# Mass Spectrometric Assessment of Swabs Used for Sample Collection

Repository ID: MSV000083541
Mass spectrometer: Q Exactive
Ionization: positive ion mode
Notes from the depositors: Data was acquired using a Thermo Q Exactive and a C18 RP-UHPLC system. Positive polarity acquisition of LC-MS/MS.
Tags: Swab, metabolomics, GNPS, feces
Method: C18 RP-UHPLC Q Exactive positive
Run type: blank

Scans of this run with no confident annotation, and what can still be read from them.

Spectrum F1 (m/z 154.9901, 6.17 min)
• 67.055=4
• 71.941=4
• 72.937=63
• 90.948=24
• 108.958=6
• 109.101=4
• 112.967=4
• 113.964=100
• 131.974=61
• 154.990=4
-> Likely inorganic or metal-containing ion.

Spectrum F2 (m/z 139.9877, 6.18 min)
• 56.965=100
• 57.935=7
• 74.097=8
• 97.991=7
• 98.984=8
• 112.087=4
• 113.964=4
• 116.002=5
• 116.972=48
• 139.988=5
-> Likely inorganic or metal-containing ion.

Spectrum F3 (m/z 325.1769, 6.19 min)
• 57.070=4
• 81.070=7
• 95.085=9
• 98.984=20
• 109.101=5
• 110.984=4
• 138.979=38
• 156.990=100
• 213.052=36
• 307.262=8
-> C14H30O6P+; most likely C14H29O6P as [M+H]+. No structure assigned.
Annotated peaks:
  57.070 = C4H9+
  81.070 = C6H9+
  95.085 = C7H11+
  98.984 = H4O4P+
  109.101 = C8H13+
  138.979 = C2H4O5P+
  156.990 = C2H6O6P+
  213.052 = C6H14O6P+

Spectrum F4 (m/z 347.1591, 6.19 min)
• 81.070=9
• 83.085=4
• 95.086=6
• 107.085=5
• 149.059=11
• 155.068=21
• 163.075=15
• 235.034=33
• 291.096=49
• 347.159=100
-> Tentative composition C14H29NaO6P+.
Chance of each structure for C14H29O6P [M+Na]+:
  CCCCOC(=O)COP(=O)(OCCCC)OCCCC (in silico) (13%)
  none of these (87%)
Annotated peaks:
  81.070 = C6H9+
  83.085 = C6H11+
  95.086 = C7H11+
  107.085 = C8H11+
  149.059 = C9H9O2+
  155.068 = C6H12NaO3+
  163.075 = C10H11O2+
  235.034 = C6H13NaO6P+
  291.096 = C10H21NaO6P+ (C4H8 lost)
  347.159 = C14H29NaO6P+ (precursor)

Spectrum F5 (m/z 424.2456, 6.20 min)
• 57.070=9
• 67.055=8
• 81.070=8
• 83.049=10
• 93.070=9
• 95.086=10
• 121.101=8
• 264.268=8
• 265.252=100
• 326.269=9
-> Formula candidates: C19H39NO7P+ (score 0.65, explains 96%). Top candidate: [M+H]+ of C19H38NO7P. If C19H39NO7P+: fragments: 326.269 C19H36NO3+, 265.252 C18H33O+, 264.268 C18H34N+, 121.101 C9H13+, 95.086 C7H11+, 93.070 C7H9+, 83.049 C5H7O+, 81.070 C6H9+, 67.055 C5H7+, 57.070 C4H9+. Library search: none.

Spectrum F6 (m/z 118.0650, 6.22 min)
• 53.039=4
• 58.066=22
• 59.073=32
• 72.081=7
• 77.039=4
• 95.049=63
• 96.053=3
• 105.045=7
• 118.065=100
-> Ion formula C8H8N+; adduct and structure open.

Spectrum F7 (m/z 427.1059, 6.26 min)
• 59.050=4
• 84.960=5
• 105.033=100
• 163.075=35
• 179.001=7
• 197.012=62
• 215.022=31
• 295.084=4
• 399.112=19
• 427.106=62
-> Precursor loses CO to 399.112. Formula candidates: C19H23O9S+ (score 0.40, explains 88%); C20H19N4O5S+ (score 0.08, explains 91%). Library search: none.

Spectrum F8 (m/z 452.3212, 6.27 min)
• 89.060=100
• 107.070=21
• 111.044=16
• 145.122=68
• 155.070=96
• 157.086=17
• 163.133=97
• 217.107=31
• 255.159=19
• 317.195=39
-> [M+NH4]+ of C22H42O8, probably Bis[2-(2-butoxyethoxy)ethyl] hexandioate, CCCCOCCOCCOC(=O)CCCCC(=O)OCCOCCOCCCC.
Chance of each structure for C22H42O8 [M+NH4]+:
  Bis[2-(2-butoxyethoxy)ethyl] hexandioate, CCCCOCCOCCOC(=O)CCCCC(=O)OCCOCCOCCCC (71%)
  bis[2-(2-butoxyethoxy)ethyl] 2-propylpropanedioate, CCCCOCCOCCOC(=O)C(CCC)C(=O)OCCOCCOCCCC (3%)
  none of these (26%)
Annotated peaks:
  89.060 = C4H9O2+
  107.070 = C4H11O3+
  111.044 = C6H7O2+
  145.122 = C8H17O2+ (piece *CCOCCOCCCC)
  155.070 = C8H11O3+
  157.086 = C8H13O3+
  163.133 = C8H19O3+ (piece *OCCOCCOCCCC)
  217.107 = C10H17O5+

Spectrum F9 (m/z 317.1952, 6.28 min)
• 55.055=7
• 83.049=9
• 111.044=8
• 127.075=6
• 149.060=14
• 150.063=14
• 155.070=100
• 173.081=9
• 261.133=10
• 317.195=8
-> Tentative composition C16H29O6+.
Chance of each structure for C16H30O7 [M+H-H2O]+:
  6-[2-[2-(2-butoxyethoxy)ethoxy]ethoxy]-6-oxohexanoic acid, CCCCOCCOCCOCCOC(=O)CCCCC(=O)O (18%)
  CCCCOCCOCCOC(=O)CCCCC(=O)OCCO (in silico) (6%)
  none of these (76%)
Annotated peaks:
  55.055 = C4H7+
  83.049 = C5H7O+
  111.044 = C6H7O2+
  127.075 = C7H11O2+
  149.060 = C9H9O2+
  155.070 = C8H11O3+
  173.081 = C8H13O4+
  261.133 = C12H21O6+ (C4H8 lost)
  317.195 = C16H29O6+ (precursor)

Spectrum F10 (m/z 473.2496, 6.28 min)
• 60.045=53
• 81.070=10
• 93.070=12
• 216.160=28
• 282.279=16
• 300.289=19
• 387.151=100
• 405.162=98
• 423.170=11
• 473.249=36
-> Tentative composition C22H42KO8+. Another ion of the same compound would help confirm this. Much of the strong signal is not assigned to this ion.

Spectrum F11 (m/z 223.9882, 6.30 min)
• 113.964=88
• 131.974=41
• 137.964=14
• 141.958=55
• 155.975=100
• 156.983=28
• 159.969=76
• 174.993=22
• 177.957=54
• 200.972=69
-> Likely inorganic or metal-containing ion.

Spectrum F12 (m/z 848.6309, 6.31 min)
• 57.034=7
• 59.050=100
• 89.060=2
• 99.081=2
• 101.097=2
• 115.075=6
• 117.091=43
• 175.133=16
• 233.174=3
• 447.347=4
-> [M+NH4]+ of C42H86O15, probably CC(O)COC(C)COC(C)COC(C)COC(C)COC(C)COC(C)COC(C)COC(C)COC(C)COC(C)COC(C)COC(C)COC(C)CO.
Chance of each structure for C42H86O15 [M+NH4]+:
  CC(O)COC(C)COC(C)COC(C)COC(C)COC(C)COC(C)COC(C)COC(C)COC(C)COC(C)COC(C)COC(C)COC(C)CO (78%)
  none of these (22%)
Annotated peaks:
  57.034 = C3H5O+
  59.050 = C3H7O+
  115.075 = C6H11O2+
  117.091 = C6H13O2+
  175.133 = C9H19O3+

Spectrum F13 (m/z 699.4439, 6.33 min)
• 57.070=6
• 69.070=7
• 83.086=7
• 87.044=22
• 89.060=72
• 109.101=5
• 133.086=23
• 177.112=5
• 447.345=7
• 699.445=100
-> Fragments with one fitting formula: 133.086 C6H13O3+, 109.101 C8H13+, 89.060 C4H9O2+, 87.044 C4H7O2+, 83.086 C6H11+, 69.070 C5H9+, 57.070 C4H9+. Commonly read as 133.086 (polyethylene glycol unit), 89.060 (polyethylene glycol unit), though other structures fit. Formula candidates: C41H63O9+ (score 0.21, explains 89%); C36H63N2O11+ (score 0.09, explains 93%). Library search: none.

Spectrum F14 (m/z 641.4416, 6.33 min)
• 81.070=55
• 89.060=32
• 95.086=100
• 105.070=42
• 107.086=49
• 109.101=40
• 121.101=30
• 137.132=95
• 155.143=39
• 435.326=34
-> Fragments with one fitting formula: 155.143 C10H19O+, 137.132 C10H17+, 121.101 C9H13+, 109.101 C8H13+, 107.086 C8H11+, 105.070 C8H9+, 95.086 C7H11+, 89.060 C4H9O2+, 81.070 C6H9+. Commonly read as 89.060 (polyethylene glycol unit), though other structures fit. Formula: undetermined. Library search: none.

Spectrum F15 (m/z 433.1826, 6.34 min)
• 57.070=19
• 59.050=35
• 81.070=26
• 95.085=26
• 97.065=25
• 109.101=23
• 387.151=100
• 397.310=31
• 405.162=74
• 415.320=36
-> Tentative composition C21H30NaO8+.
Annotated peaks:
  57.070 = C4H9+
  59.050 = C3H7O+
  81.070 = C6H9+
  95.085 = C7H11+
  97.065 = C6H9O+
  109.101 = C8H13+

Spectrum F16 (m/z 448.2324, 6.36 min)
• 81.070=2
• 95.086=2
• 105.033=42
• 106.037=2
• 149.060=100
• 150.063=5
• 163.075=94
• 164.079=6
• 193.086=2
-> C24H34NO7+; most likely C24H30O7 as [M+NH4]+. No structure assigned.
Annotated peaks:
  105.033 = C7H5O+
  149.060 = C9H9O2+
  163.075 = C10H11O2+

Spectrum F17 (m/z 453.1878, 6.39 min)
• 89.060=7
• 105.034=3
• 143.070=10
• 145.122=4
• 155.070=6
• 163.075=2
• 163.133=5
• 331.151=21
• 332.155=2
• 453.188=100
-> C24H30NaO7+; most likely C24H30O7 as [M+Na]+. No structure assigned. Another ion of the same compound would help confirm this.
Annotated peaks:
  105.034 = C7H5O+
  143.070 = C7H11O3+
  145.122 = C8H17O2+
  155.070 = C8H11O3+
  163.075 = C10H11O2+
  163.133 = C8H19O3+
  331.151 = C17H24NaO5+
  453.188 = C24H30NaO7+ (precursor)

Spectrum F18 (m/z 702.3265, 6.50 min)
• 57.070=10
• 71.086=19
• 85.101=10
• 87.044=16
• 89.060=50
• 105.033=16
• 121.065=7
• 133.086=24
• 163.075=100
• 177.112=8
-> Tentative composition C40H48NO10+. Another ion of the same compound would help confirm this.
Annotated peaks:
  57.070 = C4H9+
  71.086 = C5H11+
  85.101 = C6H13+
  87.044 = C4H7O2+
  105.033 = C7H5O+
  121.065 = C8H9O+
  163.075 = C10H11O2+

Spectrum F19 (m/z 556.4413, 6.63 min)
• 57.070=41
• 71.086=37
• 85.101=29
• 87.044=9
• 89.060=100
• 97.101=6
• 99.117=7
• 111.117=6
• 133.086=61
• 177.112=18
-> Likely Octaethylene glycol monododecyl ether, CCCCCCCCCCCCOCCOCCOCCOCCOCCOCCOCCOCCO or a close isomer (C28H58O9, [M+NH4]+).
Chance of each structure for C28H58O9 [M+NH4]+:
  Octaethylene glycol monododecyl ether, CCCCCCCCCCCCOCCOCCOCCOCCOCCOCCOCCOCCO (73%)
  none of these (27%)
Annotated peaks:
  57.070 = C4H9+
  71.086 = C5H11+
  85.101 = C6H13+
  87.044 = C4H7O2+
  89.060 = C4H9O2+
  97.101 = C7H13+
  99.117 = C7H15+
  111.117 = C8H15+
  133.086 = C6H13O3+
  177.112 = C8H17O4+

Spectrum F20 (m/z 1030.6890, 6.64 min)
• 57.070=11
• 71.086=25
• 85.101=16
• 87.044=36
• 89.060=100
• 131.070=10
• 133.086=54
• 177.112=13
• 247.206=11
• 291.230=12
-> [M+NH4]+ of C51H96O19, probably CCCCCCCCCc1ccc(OCCOCCOCCOCCOCCOCCOCCOCCOCCOCCOCCOCCOCCOCCOCCOCCOCCOCCO)cc1.
Chance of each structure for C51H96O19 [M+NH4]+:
  CCCCCCCCCc1ccc(OCCOCCOCCOCCOCCOCCOCCOCCOCCOCCOCCOCCOCCOCCOCCOCCOCCOCCO)cc1 (74%)
  none of these (26%)
Annotated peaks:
  57.070 = C4H9+ (piece *CCCC)
  71.086 = C5H11+ (piece *CCCCC)
  85.101 = C6H13+ (piece *CCCCCC)
  87.044 = C4H7O2+
  89.060 = C4H9O2+ (piece *CCOCCO)
  131.070 = C6H11O3+
  133.086 = C6H13O3+ (piece *CCOCCOCCO)
  177.112 = C8H17O4+ (piece *CCOCCOCCOCCO)
  247.206 = C17H27O+ (piece *CCOc1ccc(CCCCCCCCC)cc1)
  291.230 = C19H31O2+ (piece *CCOCCOc1ccc(CCCCCCCCC)cc1)

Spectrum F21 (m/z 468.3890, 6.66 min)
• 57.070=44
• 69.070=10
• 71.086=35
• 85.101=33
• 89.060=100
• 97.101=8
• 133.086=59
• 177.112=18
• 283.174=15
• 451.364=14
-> Tentatively Hexaethylene glycol monododecyl ether, CCCCCCCCCCCCOCCOCCOCCOCCOCCOCCO or a related isomer (C24H50O7, [M+NH4]+).
Chance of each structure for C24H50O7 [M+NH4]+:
  Hexaethylene glycol monododecyl ether, CCCCCCCCCCCCOCCOCCOCCOCCOCCOCCO (57%)
  none of these (43%)
Annotated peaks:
  57.070 = C4H9+
  69.070 = C5H9+
  71.086 = C5H11+
  85.101 = C6H13+
  97.101 = C7H13+
  283.174 = C12H27O7+
  451.364 = C24H51O7+ (NH3 lost)

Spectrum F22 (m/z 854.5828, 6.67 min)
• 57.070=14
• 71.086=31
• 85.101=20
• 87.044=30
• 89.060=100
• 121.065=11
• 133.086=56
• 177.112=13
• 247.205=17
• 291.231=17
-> Tentatively CCCCCCCCCc1ccc(OCCOCCOCCOCCOCCOCCOCCOCCOCCOCCOCCOCCOCCOCCO)cc1 or a related isomer (C43H80O15, [M+NH4]+). Class: Phenol ethers.
Chance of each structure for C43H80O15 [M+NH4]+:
  CCCCCCCCCc1ccc(OCCOCCOCCOCCOCCOCCOCCOCCOCCOCCOCCOCCOCCOCCO)cc1 (33%)
  CCC(C)CCC(CC)c1ccc(OCCOCCOCCOCCOCCOCCOCCOCCOCCOCCOCCOCCOCCOCCO)cc1 (6%)
  CCCCCCC(C)(C)c1ccc(OCCOCCOCCOCCOCCOCCOCCOCCOCCOCCOCCOCCOCCOCCO)cc1 (4%)
  none of these (57%)
Annotated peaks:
  57.070 = C4H9+
  71.086 = C5H11+
  85.101 = C6H13+
  87.044 = C4H7O2+
  89.060 = C4H9O2+
  121.065 = C8H9O+
  133.086 = C6H13O3+
  177.112 = C8H17O4+
  247.205 = C17H27O+
  291.231 = C19H31O2+

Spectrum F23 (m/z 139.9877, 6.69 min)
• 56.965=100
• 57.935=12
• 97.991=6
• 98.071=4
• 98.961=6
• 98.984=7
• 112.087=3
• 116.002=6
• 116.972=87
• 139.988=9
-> Likely inorganic or metal-containing ion.

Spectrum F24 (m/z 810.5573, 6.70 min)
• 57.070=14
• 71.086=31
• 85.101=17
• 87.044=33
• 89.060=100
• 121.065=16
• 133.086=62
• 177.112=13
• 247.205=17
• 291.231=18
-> Tentatively CCCCCCCCCc1ccc(OCCOCCOCCOCCOCCOCCOCCOCCOCCOCCOCCOCCOCCO)cc1 or a related isomer (C41H76O14, [M+NH4]+).
Chance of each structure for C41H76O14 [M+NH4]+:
  CCCCCCCCCc1ccc(OCCOCCOCCOCCOCCOCCOCCOCCOCCOCCOCCOCCOCCO)cc1 (23%)
  CCCCCCC(C)(C)c1ccc(OCCOCCOCCOCCOCCOCCOCCOCCOCCOCCOCCOCCOCCO)cc1 (5%)
  CCC(C)CCC(CC)c1ccc(OCCOCCOCCOCCOCCOCCOCCOCCOCCOCCOCCOCCOCCO)cc1 (5%)
  CCCCCC(C)(CC)c1ccc(OCCOCCOCCOCCOCCOCCOCCOCCOCCOCCOCCOCCOCCO)cc1 (3%)
  none of these (64%)
Annotated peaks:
  57.070 = C4H9+
  71.086 = C5H11+
  85.101 = C6H13+
  87.044 = C4H7O2+
  89.060 = C4H9O2+
  121.065 = C8H9O+
  133.086 = C6H13O3+
  177.112 = C8H17O4+
  247.205 = C17H27O+
  291.231 = C19H31O2+

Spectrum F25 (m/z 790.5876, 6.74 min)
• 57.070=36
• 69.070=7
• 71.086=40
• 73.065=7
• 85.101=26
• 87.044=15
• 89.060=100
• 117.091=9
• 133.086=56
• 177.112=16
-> C39H84NO14+; most likely C39H80O14 as [M+NH4]+. No structure assigned. Class: Organooxygen compounds.
Chance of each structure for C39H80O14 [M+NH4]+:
  CCCCCCCCCCCCCOCCOCCOCCOCCOCCOCCOCCOCCOCCOCCOCCOCCOCCO (26%)
  CC(C)CCCCCCCCCCOCCOCCOCCOCCOCCOCCOCCOCCOCCOCCOCCOCCOCCO (5%)
  none of these (69%)
Annotated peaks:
  57.070 = C4H9+
  69.070 = C5H9+
  71.086 = C5H11+
  73.065 = C4H9O+
  85.101 = C6H13+
  87.044 = C4H7O2+
  89.060 = C4H9O2+
  117.091 = C6H13O2+
  133.086 = C6H13O3+
  177.112 = C8H17O4+

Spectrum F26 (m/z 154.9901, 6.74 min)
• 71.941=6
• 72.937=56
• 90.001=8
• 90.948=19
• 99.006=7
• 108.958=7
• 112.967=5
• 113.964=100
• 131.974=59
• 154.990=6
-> Likely inorganic or metal-containing ion.

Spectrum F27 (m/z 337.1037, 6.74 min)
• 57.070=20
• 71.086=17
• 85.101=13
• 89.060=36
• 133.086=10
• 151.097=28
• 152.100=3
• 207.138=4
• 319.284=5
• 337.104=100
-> Fragments with one fitting formula: 133.086 C6H13O3+, 89.060 C4H9O2+, 85.101 C6H13+, 71.086 C5H11+, 57.070 C4H9+. Commonly read as 133.086 (polyethylene glycol unit), 89.060 (polyethylene glycol unit), though other structures fit. Formula: undetermined. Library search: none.

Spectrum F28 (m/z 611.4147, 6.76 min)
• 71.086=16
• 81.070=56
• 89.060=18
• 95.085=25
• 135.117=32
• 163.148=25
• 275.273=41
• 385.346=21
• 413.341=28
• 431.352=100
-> C34H59O9+; most likely C34H58O9 as [M+H]+. No structure assigned.
Annotated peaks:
  71.086 = C5H11+
  81.070 = C6H9+
  95.085 = C7H11+
  135.117 = C10H15+
  163.148 = C12H19+
  275.273 = C20H35+
  385.346 = C27H45O+
  413.341 = C28H45O2+
  431.352 = C28H47O3+

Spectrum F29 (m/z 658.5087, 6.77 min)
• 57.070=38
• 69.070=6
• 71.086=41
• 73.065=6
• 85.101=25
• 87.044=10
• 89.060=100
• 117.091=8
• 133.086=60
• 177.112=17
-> Tentatively C13-Alcohol-10-ethoxylate, CCCCCCCCCCCCCOCCOCCOCCOCCOCCOCCOCCOCCOCCOCCO or a related isomer (C33H68O11, [M+NH4]+).
Chance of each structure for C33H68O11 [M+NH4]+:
  C13-Alcohol-10-ethoxylate, CCCCCCCCCCCCCOCCOCCOCCOCCOCCOCCOCCOCCOCCOCCO (38%)
  CC(C)CCCCCCCCCCOCCOCCOCCOCCOCCOCCOCCOCCOCCOCCO (4%)
  none of these (58%)
Annotated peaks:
  57.070 = C4H9+
  69.070 = C5H9+
  71.086 = C5H11+
  73.065 = C4H9O+
  85.101 = C6H13+
  87.044 = C4H7O2+
  89.060 = C4H9O2+
  117.091 = C6H13O2+
  133.086 = C6H13O3+
  177.112 = C8H17O4+

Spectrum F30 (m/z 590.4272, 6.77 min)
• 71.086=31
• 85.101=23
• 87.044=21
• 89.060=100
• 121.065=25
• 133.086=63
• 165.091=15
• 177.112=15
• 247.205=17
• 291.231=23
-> Tentatively CCCCCCCCCc1ccc(OCCOCCOCCOCCOCCOCCOCCOCCO)cc1 or a related isomer (C31H56O9, [M+NH4]+).
Chance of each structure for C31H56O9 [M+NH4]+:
  CCCCCCCCCc1ccc(OCCOCCOCCOCCOCCOCCOCCOCCO)cc1 (30%)
  CCCCCCC(C)(C)c1ccc(OCCOCCOCCOCCOCCOCCOCCOCCO)cc1 (20%)
  none of these (50%)
Annotated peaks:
  71.086 = C5H11+
  85.101 = C6H13+
  87.044 = C4H7O2+
  121.065 = C8H9O+
  165.091 = C10H13O2+
  247.205 = C17H27O+
  291.231 = C19H31O2+

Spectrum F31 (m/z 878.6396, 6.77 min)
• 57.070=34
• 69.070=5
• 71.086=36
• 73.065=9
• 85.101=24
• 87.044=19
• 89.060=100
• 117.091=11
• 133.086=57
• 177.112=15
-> Tentatively CCCCCCCCCCCCCOCCOCCOCCOCCOCCOCCOCCOCCOCCOCCOCCOCCOCCOCCOCCO or a related isomer (C43H88O16, [M+NH4]+).
Chance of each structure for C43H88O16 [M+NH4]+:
  CCCCCCCCCCCCCOCCOCCOCCOCCOCCOCCOCCOCCOCCOCCOCCOCCOCCOCCOCCO (28%)
  CC(C)CCCCCCCCCCOCCOCCOCCOCCOCCOCCOCCOCCOCCOCCOCCOCCOCCOCCOCCO (7%)
  none of these (65%)
Annotated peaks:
  57.070 = C4H9+
  69.070 = C5H9+
  71.086 = C5H11+
  73.065 = C4H9O+
  85.101 = C6H13+
  87.044 = C4H7O2+
  89.060 = C4H9O2+
  117.091 = C6H13O2+
  133.086 = C6H13O3+
  177.112 = C8H17O4+

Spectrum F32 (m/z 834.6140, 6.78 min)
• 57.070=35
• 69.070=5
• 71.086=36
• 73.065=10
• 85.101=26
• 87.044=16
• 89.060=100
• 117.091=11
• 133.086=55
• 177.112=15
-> C41H88NO15+; most likely C41H84O15 as [M+NH4]+. No structure assigned.
Chance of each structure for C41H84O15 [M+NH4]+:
  CCCCCCCCCCCCCOCCOCCOCCOCCOCCOCCOCCOCCOCCOCCOCCOCCOCCOCCO (28%)
  CC(C)CCCCCCCCCCOCCOCCOCCOCCOCCOCCOCCOCCOCCOCCOCCOCCOCCOCCO (6%)
  none of these (66%)
Annotated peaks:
  57.070 = C4H9+
  69.070 = C5H9+
  71.086 = C5H11+
  73.065 = C4H9O+
  85.101 = C6H13+
  87.044 = C4H7O2+
  89.060 = C4H9O2+
  117.091 = C6H13O2+
  133.086 = C6H13O3+
  177.112 = C8H17O4+

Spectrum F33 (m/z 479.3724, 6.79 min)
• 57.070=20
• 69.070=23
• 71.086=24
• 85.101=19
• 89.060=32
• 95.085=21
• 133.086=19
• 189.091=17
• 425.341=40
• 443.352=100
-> C29H51O5+; most likely C29H50O5 as [M+H]+. No structure assigned.
Annotated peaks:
  57.070 = C4H9+
  69.070 = C5H9+
  71.086 = C5H11+
  85.101 = C6H13+
  95.085 = C7H11+
  189.091 = C12H13O2+
  425.341 = C29H45O2+ (3 H2O lost)
  443.352 = C29H47O3+ (2 H2O lost)

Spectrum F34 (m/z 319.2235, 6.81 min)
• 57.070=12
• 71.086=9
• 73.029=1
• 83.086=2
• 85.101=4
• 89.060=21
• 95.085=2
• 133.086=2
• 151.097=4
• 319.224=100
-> Tentative composition C18H32NaO3+. This scan alone may not settle the call.
Annotated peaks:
  57.070 = C4H9+
  71.086 = C5H11+
  73.029 = C3H5O2+
  83.086 = C6H11+
  85.101 = C6H13+
  95.085 = C7H11+
  319.224 = C18H32NaO3+ (precursor)
